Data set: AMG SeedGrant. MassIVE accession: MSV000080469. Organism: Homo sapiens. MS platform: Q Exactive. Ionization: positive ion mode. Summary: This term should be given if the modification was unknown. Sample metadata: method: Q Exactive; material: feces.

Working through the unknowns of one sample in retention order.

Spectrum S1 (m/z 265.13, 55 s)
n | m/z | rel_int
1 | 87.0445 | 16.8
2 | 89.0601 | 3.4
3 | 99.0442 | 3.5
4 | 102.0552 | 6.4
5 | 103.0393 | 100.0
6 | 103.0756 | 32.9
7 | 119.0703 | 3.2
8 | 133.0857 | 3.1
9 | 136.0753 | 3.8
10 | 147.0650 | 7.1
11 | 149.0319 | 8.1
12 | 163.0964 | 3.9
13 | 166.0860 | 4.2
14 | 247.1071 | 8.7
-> Small ions: 103.0393 C4H7O3+, 102.0552 C4H8NO2+, 87.0445 C4H7O2+.

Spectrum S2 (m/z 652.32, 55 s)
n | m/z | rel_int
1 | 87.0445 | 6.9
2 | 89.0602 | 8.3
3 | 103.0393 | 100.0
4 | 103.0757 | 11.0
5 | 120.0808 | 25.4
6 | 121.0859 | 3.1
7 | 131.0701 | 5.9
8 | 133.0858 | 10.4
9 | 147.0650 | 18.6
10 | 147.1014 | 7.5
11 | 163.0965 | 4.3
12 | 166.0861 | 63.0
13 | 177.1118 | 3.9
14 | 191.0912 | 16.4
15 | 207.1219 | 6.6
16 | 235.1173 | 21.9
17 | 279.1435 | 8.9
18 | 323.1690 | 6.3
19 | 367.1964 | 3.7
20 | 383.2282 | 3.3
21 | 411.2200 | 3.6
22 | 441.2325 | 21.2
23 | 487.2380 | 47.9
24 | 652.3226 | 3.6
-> Small ions: 120.0808 C8H10N+, 103.0393 C4H7O3+, 89.0602 C4H9O2+, 87.0445 C4H7O2+.

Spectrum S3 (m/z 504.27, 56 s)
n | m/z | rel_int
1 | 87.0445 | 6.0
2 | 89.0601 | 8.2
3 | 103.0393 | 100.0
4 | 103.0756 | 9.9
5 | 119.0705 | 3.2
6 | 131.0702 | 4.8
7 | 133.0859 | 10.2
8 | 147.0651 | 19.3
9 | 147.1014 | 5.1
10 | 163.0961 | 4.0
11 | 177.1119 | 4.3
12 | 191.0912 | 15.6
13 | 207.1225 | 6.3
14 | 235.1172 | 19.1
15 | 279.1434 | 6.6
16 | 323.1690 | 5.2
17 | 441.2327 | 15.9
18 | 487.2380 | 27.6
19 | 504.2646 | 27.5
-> Small ions: 103.0393 C4H7O3+, 89.0601 C4H9O2+, 87.0445 C4H7O2+.
